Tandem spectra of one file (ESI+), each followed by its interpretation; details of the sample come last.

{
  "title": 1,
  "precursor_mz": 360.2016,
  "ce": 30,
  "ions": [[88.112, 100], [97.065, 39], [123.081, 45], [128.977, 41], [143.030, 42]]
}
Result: Tentative composition C17H30NO7+. A better scan would help confirm this. The spectrum may be mixed. Retention time: 27.9 min.
Assigned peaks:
m/z 88.112 C5H14N+
m/z 97.065 C6H9O+
m/z 123.081 C8H11O+

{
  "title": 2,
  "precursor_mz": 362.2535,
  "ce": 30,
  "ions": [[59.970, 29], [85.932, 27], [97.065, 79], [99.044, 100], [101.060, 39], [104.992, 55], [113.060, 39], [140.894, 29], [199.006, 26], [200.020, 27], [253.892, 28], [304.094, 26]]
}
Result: Composition C18H36NO6+; not identified further. A better scan would help confirm this. The spectrum may be mixed. Retention time: 27.9 min.
Assigned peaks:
m/z 97.065 C6H9O+
m/z 99.044 C5H7O2+
m/z 101.060 C5H9O2+
m/z 113.060 C6H9O2+

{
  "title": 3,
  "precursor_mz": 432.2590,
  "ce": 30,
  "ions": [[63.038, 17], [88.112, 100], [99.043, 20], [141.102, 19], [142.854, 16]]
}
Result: Tentative composition C21H38NO8+. A better scan would help confirm this. The spectrum may be mixed. Retention time: 27.9 min.
Assigned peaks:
m/z 88.112 C5H14N+
m/z 99.043 C5H7O2+

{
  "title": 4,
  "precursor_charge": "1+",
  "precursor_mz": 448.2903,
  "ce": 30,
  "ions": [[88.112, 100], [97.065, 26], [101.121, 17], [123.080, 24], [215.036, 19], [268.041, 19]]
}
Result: Composition C22H42NO8+; not identified further. A better scan would help confirm this. Retention time: 27.9 min.
Assigned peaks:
m/z 97.065 C6H9O+
m/z 123.080 C8H11O+

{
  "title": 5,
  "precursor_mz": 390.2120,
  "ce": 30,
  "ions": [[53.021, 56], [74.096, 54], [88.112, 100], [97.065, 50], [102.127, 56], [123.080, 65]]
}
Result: Tentative composition C18H32NO8+. The spectrum may be mixed. Retention time: 27.9 min.
Assigned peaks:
m/z 74.096 C4H12N+
m/z 88.112 C5H14N+
m/z 97.065 C6H9O+
m/z 102.127 C6H16N+
m/z 123.080 C8H11O+

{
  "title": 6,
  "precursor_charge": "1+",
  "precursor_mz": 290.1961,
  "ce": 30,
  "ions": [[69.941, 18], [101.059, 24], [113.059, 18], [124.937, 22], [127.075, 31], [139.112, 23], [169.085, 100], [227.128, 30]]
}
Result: Tentative composition C14H28NO5+. Much of the strong signal is not assigned to this ion. The spectrum may be mixed. Retention time: 27.9 min.

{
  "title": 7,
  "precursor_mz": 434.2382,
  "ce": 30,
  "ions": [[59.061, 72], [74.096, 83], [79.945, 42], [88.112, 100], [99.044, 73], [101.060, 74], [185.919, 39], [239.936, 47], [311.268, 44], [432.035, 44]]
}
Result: Tentative composition C20H36NO9+. A better scan would help confirm this. The spectrum may be mixed. Retention time: 27.8 min.
Assigned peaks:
m/z 74.096 C4H12N+
m/z 88.112 C5H14N+
m/z 99.044 C5H7O2+
m/z 101.060 C5H9O2+

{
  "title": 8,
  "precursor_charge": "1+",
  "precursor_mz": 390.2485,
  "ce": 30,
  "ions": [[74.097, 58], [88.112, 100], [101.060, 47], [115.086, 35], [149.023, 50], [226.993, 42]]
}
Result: Tentative composition C19H36NO7+. A better scan would help confirm this. Retention time: 27.9 min.
Assigned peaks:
m/z 74.097 C4H12N+
m/z 88.112 C5H14N+
m/z 101.060 C5H9O2+
m/z 149.023 C8H5O3+

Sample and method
Sample origin: Caenorhabditis elegans
MS platform: Thermo Orbitrap ID-X Tribrid
Genotype: wild type
Medium: NGM plates with OP50, 51 mM NaCl
Time: day 1 adult
Material: whole worms (day 1 adults)
Method: positive mode lipidomics, C18
Run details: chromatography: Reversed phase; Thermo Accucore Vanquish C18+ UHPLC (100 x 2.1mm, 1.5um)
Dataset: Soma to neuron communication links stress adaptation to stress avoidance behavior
